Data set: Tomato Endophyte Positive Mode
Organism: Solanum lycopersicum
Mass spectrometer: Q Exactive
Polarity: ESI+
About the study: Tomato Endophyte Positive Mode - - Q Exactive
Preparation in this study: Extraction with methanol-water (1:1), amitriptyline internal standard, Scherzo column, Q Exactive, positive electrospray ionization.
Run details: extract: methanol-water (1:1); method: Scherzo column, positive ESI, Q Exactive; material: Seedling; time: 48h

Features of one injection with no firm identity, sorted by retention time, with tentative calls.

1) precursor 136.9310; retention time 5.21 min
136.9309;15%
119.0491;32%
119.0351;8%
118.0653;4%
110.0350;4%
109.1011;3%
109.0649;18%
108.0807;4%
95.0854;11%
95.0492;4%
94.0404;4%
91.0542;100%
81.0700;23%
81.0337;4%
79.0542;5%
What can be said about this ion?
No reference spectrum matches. Formula: undetermined.

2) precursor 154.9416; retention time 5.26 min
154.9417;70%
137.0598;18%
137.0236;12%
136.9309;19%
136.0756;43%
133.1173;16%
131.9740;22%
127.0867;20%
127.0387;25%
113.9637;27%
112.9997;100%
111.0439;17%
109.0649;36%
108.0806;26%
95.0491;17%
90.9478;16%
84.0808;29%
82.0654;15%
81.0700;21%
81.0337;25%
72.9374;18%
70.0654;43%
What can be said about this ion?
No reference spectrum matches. Formula: undetermined. Precursor loses H2O to 136.9309.

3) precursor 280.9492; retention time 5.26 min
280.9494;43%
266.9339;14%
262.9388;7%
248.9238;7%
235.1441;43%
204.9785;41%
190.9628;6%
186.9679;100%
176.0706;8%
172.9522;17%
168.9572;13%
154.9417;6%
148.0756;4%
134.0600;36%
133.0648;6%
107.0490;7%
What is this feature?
Likely inorganic or metal-containing ion. A better scan would help confirm this.

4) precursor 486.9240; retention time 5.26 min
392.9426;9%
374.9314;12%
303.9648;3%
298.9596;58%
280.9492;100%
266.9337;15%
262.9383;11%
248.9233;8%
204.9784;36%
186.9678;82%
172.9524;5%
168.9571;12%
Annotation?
Likely inorganic or metal-containing ion.

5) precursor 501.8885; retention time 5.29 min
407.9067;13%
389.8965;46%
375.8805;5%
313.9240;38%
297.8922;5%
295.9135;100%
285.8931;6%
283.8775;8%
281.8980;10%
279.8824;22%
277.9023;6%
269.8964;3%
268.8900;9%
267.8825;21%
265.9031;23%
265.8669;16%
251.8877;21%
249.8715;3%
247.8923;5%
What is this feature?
Likely inorganic or metal-containing ion.

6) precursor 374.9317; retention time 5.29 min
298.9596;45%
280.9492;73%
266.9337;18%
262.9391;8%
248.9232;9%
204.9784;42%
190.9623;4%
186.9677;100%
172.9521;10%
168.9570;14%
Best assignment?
Likely inorganic or metal-containing ion.

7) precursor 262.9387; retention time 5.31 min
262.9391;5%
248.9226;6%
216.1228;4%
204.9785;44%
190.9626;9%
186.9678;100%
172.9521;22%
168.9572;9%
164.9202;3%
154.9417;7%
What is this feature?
Likely inorganic or metal-containing ion.

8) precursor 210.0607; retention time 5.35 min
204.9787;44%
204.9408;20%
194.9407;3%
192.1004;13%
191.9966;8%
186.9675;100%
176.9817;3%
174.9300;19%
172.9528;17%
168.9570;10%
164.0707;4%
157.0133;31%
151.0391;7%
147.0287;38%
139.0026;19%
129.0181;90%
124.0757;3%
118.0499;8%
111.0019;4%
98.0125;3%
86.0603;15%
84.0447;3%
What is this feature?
The ion is C6H12NO7+. Some main peaks are unassigned, so the spectrum may be mixed.

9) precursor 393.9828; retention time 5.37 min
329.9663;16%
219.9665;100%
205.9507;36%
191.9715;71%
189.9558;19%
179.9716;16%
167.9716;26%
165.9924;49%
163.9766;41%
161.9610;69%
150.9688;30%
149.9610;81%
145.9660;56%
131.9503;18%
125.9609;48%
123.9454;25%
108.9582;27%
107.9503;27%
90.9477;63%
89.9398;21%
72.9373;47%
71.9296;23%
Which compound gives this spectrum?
Likely inorganic or metal-containing ion.

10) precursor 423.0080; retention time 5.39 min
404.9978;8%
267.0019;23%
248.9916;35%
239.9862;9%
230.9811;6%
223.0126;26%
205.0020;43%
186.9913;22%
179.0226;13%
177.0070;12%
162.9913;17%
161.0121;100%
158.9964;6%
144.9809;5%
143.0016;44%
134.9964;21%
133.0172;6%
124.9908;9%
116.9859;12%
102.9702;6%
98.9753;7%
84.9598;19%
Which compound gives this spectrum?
Likely metal adduct ion.

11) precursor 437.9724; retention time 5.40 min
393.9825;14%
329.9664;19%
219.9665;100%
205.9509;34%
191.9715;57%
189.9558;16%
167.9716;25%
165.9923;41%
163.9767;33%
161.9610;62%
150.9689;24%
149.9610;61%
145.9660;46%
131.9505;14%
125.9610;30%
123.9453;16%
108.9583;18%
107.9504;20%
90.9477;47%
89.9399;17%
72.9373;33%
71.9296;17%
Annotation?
Likely inorganic or metal-containing ion.

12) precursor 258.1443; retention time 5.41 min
213.0870;12% = C9H13N2O4+ (C2H7N lost)
130.0499;96% = C5H8NO3+
104.1070;10% = C5H14NO+
84.0807;4%
84.0445;100% = C4H6NO+
What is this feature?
Best ion formula, uncertain: C11H20N3O4+. Likely class: Carboxylic acids and derivatives.

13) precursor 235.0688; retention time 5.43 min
235.0689;49% = precursor
216.9925;14%
188.9974;5%
163.0179;4%
152.0318;100% = C5H7NNaO3+ (C4H5NO lost)
147.0440;13% = C9H7O2+ (H5N2NaO2 lost)
106.0263;43% = C4H5NNaO+
72.0811;3%
Identity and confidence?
Ion C9H12N2NaO4+, likely [M+Na]+ of C9H12N2O4; structure open.

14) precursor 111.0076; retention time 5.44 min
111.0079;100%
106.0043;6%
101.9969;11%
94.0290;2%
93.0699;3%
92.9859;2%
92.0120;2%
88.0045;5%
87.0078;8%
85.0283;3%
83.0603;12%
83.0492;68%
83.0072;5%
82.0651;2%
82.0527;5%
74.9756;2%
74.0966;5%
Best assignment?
The ion is C5H3O3+. Possibly formed in the source.

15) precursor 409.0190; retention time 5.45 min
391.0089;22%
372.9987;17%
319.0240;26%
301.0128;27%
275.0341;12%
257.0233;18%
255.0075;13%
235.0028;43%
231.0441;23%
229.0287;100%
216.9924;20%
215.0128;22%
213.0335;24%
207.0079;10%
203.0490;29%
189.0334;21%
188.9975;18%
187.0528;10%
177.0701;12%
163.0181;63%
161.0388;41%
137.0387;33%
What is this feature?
Likely metal adduct ion.
